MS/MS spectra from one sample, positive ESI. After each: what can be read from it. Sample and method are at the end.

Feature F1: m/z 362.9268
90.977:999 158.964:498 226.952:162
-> Likely salt cluster ion: C5H5O10Na6+. It comes off at 486 s.

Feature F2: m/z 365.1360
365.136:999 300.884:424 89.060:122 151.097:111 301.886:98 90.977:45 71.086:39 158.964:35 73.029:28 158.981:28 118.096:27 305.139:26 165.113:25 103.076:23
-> Composition C20H22NaO5+; not identified further. This ion alone may not settle the call. It comes off at 486 s.

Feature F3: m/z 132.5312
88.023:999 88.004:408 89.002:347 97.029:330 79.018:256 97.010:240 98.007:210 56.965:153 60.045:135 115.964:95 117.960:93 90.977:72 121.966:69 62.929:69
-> No annotation. It comes off at 487 s.

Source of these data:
Mass spectrometer: Q Exactive
Study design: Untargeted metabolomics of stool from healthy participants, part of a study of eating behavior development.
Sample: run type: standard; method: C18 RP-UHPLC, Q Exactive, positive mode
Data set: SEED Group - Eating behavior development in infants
Tags: Metabolomics
